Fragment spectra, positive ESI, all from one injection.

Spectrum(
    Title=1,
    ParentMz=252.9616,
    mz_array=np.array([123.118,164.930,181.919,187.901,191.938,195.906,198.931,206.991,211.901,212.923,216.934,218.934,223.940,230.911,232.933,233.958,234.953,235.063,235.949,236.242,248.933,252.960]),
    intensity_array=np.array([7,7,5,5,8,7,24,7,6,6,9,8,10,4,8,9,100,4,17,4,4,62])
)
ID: Reads as inorganic or metal-containing ion. A better scan would help confirm this. Retention 321 s.

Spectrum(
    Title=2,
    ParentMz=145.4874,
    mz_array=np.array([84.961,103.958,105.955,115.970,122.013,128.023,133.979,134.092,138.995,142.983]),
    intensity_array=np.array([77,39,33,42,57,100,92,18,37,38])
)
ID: Reads as inorganic or metal-containing ion. A better scan would help confirm this. Retention 345 s.

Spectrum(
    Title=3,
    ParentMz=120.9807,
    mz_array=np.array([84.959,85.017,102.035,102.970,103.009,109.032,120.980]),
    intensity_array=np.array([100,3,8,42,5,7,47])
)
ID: Reads as inorganic or metal-containing ion. A better scan would help confirm this. Retention 351 s.

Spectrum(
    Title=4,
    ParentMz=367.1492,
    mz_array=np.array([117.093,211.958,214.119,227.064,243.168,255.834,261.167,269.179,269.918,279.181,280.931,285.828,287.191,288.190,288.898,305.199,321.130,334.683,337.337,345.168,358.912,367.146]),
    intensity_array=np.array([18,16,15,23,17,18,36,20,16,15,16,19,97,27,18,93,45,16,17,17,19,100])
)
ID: Mass differences fit SO3 to 287.191. Retention 350 s.

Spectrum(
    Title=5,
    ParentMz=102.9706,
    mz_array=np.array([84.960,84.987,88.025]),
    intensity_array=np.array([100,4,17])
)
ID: Reads as inorganic or metal-containing ion. A better scan would help confirm this. Retention 351 s.

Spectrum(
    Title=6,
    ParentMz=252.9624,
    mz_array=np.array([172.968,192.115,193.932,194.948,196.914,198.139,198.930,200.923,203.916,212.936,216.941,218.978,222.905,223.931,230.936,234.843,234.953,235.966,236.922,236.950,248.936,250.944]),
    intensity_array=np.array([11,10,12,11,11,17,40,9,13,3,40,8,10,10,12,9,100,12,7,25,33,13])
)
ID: Reads as inorganic or metal-containing ion. A better scan would help confirm this. Retention 324 s.

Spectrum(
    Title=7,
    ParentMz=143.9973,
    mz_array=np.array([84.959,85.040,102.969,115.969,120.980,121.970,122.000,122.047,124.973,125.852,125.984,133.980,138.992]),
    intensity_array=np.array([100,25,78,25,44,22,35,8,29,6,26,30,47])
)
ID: Reads as inorganic or metal-containing ion. Retention 355 s.

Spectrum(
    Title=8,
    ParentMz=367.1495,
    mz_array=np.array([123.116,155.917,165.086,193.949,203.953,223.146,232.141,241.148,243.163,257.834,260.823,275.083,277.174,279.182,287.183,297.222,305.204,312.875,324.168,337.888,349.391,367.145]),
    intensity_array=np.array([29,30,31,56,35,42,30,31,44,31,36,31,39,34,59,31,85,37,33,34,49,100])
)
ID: Mass differences fit HPO3 to 287.183. Retention 353 s.

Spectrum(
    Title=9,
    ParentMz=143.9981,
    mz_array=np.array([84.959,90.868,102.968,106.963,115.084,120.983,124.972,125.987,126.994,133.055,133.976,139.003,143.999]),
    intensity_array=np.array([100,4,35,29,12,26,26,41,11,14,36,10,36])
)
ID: Reads as inorganic or metal-containing ion. Retention 329 s.

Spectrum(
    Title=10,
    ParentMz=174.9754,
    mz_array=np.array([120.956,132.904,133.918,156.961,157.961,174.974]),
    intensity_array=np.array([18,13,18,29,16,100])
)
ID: Reads as inorganic or metal-containing ion. A better scan would help confirm this. Retention 356 s.

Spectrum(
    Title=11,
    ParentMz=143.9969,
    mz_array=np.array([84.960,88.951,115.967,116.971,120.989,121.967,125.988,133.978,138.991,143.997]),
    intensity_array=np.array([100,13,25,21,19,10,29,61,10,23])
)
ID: Reads as inorganic or metal-containing ion. Retention 348 s.

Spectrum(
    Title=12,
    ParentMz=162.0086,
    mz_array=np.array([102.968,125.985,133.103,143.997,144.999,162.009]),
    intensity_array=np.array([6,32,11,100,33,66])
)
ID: Reads as metal adduct ion. Retention 355 s.

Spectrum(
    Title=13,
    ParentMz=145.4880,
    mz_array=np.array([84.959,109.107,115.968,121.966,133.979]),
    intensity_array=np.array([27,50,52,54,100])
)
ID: Reads as inorganic or metal-containing ion. A better scan would help confirm this. Retention 356 s.

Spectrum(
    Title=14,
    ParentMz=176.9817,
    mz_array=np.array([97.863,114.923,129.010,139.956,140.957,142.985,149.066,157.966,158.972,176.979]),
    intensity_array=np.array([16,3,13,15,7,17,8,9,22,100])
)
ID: Reads as inorganic or metal-containing ion. A better scan would help confirm this. Retention 309 s.

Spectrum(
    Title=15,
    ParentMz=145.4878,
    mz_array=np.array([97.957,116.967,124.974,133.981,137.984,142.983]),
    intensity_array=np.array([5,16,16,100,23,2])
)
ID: Reads as inorganic or metal-containing ion. Retention 318 s.

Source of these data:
Organism or sample type: Homo sapiens
MS platform: maXis
Extract: ethanol-water 1:1
Method: C18 reverse phase, ESI positive, maXis
Material: facial skin swab
Clinical group: healthy
Project: Shiseido skin samples
